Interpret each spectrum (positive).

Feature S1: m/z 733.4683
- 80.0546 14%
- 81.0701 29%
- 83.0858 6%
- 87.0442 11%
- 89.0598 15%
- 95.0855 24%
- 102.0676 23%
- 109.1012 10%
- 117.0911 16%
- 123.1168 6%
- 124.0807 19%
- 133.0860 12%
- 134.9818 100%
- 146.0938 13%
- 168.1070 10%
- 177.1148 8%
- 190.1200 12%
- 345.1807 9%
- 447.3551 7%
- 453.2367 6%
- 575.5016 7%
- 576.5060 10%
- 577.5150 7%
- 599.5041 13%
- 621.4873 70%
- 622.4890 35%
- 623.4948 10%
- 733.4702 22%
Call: Low-mass fragments fit 133.0860 C6H13O3+, 123.1168 C9H15+, 117.0911 C6H13O2+, 109.1012 C8H13+, 95.0855 C7H11+, 89.0598 C4H9O2+, 87.0442 C4H7O2+, 83.0858 C6H11+, 81.0701 C6H9+. Elutes at 6.8 min.

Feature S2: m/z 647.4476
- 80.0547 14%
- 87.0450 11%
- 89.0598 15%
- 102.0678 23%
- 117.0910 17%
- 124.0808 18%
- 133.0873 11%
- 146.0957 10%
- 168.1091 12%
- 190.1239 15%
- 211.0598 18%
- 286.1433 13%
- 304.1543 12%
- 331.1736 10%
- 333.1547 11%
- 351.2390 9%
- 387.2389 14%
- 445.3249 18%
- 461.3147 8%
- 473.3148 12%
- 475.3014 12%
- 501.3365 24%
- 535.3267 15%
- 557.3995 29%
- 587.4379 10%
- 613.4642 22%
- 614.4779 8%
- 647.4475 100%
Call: Best ion formula, uncertain: C36H64NaO8+. A better scan would help confirm this. Elutes at 6.7 min.

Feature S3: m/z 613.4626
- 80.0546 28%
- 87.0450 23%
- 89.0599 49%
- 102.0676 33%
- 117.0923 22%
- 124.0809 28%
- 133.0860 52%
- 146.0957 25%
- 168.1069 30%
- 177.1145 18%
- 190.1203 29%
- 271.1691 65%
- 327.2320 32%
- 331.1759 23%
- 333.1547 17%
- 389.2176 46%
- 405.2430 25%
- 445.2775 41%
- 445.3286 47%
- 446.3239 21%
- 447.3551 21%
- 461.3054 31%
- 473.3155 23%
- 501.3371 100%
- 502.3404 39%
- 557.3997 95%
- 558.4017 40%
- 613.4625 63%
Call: Precursor loses C4H8 to 557.3997. Low-mass fragments fit 133.0860 C6H13O3+, 89.0599 C4H9O2+. Elutes at 6.7 min.

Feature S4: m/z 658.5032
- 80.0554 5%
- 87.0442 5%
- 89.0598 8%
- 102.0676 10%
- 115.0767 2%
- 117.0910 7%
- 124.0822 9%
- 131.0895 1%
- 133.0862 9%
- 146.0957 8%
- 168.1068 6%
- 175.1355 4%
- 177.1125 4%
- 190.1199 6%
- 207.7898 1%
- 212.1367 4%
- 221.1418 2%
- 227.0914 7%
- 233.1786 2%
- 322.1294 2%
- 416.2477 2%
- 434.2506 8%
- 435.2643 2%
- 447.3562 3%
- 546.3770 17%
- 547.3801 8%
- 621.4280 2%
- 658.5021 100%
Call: Low-mass fragments fit 133.0862 C6H13O3+, 117.0910 C6H13O2+, 89.0598 C4H9O2+, 87.0442 C4H7O2+. Elutes at 6.8 min.

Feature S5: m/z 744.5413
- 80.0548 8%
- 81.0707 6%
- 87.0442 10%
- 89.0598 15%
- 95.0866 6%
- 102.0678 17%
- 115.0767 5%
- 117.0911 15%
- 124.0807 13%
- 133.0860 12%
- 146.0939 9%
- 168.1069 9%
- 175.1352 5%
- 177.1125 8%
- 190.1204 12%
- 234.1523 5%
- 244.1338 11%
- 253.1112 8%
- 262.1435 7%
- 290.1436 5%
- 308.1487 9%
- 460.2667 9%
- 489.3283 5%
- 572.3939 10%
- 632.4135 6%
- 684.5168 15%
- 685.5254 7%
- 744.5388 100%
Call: Low-mass fragments fit 133.0860 C6H13O3+, 117.0911 C6H13O2+, 89.0598 C4H9O2+, 87.0442 C4H7O2+. Elutes at 6.7 min.

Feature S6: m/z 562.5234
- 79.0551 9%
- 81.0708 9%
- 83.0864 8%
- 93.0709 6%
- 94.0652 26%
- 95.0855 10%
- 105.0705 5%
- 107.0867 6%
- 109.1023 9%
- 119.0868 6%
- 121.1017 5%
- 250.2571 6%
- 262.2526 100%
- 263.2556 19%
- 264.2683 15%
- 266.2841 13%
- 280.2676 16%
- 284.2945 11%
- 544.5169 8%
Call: Low-mass fragments fit 121.1017 C9H13+, 105.0705 C8H9+, 95.0855 C7H11+, 94.0652 C6H8N+. Elutes at 6.8 min.

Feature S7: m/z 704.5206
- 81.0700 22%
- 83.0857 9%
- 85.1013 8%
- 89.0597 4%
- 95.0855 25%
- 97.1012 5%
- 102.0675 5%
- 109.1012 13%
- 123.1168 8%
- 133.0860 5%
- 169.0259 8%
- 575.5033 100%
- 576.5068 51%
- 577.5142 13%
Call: Likely formula C38H71O8P ([M+NH4]+, ion C38H75NO8P+). Likely class: Glycerophospholipids. Elutes at 6.8 min.
Possible structures for C38H71O8P [M+NH4]+ (probability): 0.30 CCCCCC=CCC=CCCCCCCCC(=O)OC(COC(=O)CCCCCCCCCCCCCCC)COP(=O)(O)OC; 0.04 CCCCCC=CCC=CCCCCCCCC(=O)OCC(COP(=O)(O)OC)OC(=O)CCCCCCCCCCCCCCC (in silico); 0.66 something else
Peaks: 575.5033 = C37H67O4+; 169.0259 = C4H10O5P+; 123.1168 = C9H15+; 109.1012 = C8H13+; 97.1012 = C7H13+; 95.0855 = C7H11+; 85.1013 = C6H13+; 83.0857 = C6H11+; 81.0700 = C6H9+

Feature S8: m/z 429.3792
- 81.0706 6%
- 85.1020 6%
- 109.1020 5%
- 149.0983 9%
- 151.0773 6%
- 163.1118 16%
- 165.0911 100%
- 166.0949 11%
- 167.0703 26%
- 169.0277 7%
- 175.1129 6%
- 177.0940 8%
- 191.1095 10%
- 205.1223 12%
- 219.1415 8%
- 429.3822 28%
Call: Low-mass fragments fit 163.1118 C11H15O+, 81.0706 C6H9+. Elutes at 6.7 min.

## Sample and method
Source: Zea mays
MS platform: Q-Exactive
Preparation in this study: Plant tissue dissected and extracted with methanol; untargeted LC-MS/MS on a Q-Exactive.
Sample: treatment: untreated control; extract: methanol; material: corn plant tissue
Project: Corn-Bacillus Interaction V
